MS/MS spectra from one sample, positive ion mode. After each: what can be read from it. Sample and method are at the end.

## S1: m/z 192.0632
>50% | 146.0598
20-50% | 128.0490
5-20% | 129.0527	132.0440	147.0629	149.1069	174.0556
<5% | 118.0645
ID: Losses from the precursor: CH2O2 to 146.0598, C2H4O2 to 132.0440, CH2O2 + H2O to 128.0490. [M+H]+ of C10H9NO3, probably (2-oxo-2,3-dihydro-1H-indol-3-yl)acetic acid, O=C(O)CC1C(O)=Nc2ccccc21. Likely class: Indoles and derivatives. Estimated probability 0.88. Retention time: 3.5 min.
Candidates for C10H9NO3 [M+H]+, with the chance of each: (2-oxo-2,3-dihydro-1H-indol-3-yl)acetic acid, O=C(O)CC1C(O)=Nc2ccccc21, p=88%; none of these, p=12%

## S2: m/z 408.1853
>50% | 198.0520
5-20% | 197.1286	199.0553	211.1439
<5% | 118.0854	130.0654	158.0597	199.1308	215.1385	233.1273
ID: Candidate ion formulas, none certain: C21H27N3NaO4+ (100% of fragment height). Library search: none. Retention time: 4.0 min.

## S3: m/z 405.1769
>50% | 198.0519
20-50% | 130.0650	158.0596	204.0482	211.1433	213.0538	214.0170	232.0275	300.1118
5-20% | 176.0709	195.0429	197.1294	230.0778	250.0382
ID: By mass alone: 130.0650 C9H8N+. Possible markers: 130.0650 (indole methylene). Candidate ion formulas, none certain: C16H29N4O6S+ (93% of fragment height). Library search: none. Retention time: 4.0 min.

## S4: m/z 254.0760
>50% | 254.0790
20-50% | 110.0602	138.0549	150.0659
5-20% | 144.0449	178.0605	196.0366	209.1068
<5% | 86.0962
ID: By mass alone: 110.0602 C6H8NO+. Candidate ion formulas, none certain: C10H12N3O5+ (90% of fragment height); C13H13NNaO3+ (90% of fragment height). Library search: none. Retention time: 4.7 min.

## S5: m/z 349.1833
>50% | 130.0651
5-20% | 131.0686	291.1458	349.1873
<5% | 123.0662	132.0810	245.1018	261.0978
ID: By mass alone: 130.0651 C9H8N+. Possible markers: 130.0651 (indole methylene). Candidate ion formulas, none certain: C17H25N4O4+ (100% of fragment height). Top candidate: [M+H]+ of C17H24N4O4. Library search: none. Retention time: 4.9 min.

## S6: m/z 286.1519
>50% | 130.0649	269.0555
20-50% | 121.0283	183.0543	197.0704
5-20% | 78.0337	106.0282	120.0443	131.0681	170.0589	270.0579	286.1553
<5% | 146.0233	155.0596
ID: Likely formula C16H19N3O2 ([M+H]+, ion C16H20N3O2+). This scan alone may not settle the call. Estimated probability 0.84. Retention time: 5.3 min.

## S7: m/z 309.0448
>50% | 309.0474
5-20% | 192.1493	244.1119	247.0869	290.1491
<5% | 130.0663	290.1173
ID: Composition C14H10N2NaO5+; not identified further. Another ion of the same compound would help confirm this. Retention time: 5.6 min.

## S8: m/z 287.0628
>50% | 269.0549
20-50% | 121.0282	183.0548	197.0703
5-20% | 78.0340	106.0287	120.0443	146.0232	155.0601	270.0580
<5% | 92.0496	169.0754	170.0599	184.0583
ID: Losses from the precursor: H2O to 269.0549. Likely formula C14H10N2O5 ([M+H]+, ion C14H11N2O5+). Estimated probability 0.88. Retention time: 5.6 min.

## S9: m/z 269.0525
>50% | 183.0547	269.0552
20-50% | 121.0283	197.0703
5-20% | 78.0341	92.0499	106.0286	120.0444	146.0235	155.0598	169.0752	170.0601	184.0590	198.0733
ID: Losses from the precursor: C3H2O3 to 183.0547. Best ion formula, uncertain: C14H9N2O4+. Estimated probability 0.70. Retention time: 5.6 min.

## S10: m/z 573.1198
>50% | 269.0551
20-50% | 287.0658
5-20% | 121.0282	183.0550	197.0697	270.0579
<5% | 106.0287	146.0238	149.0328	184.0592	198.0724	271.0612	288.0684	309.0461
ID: Best ion formula, uncertain: C28H21N4O10+. Another ion of the same compound would help confirm this. Estimated probability 0.85. Retention time: 5.6 min.

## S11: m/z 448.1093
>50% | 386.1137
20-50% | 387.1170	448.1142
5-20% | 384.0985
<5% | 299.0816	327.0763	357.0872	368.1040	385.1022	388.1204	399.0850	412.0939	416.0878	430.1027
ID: Candidate ion formulas, none certain: C18H23N3NaO7S+ (100% of fragment height). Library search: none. Retention time: 5.8 min.

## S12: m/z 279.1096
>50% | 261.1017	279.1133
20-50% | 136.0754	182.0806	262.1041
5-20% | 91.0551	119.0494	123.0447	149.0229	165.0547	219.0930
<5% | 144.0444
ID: Losses from the precursor: H2O to 261.1017. Best ion formula, uncertain: C17H15N2O2+. Estimated probability 0.52. Retention time: 5.9 min.

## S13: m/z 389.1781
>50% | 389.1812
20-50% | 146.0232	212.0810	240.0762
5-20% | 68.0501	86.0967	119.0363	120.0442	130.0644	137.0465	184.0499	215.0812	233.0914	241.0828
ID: Likely formula C19H24N4O5 ([M+H]+, ion C19H25N4O5+). Estimated probability 0.78. Retention time: 6.3 min.

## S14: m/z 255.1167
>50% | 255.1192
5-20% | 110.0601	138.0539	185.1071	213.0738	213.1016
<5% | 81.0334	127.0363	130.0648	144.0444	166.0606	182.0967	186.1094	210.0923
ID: By mass alone: 110.0601 C6H8NO+. No formula scored well. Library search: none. Retention time: 6.4 min.

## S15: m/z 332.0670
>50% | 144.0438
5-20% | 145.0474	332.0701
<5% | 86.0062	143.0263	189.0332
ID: Tentatively Indolokine A2, O=C(O)CNC(=O)C1CSC(C(=O)c2c[nH]c3ccccc23)=N1 (C15H13N3O4S, [M+H]+). Estimated probability 0.61. Retention time: 6.7 min.
Candidates for C15H13N3O4S [M+H]+, with the chance of each: Indolokine A2, O=C(O)CNC(=O)C1CSC(C(=O)c2c[nH]c3ccccc23)=N1, p=61%; none of these, p=39%

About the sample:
Source: Burkholderia
MS platform: impact
Time: 48 h
Extract: ethyl acetate
Medium: LB
Study: Burkholderia trimethoprim LB
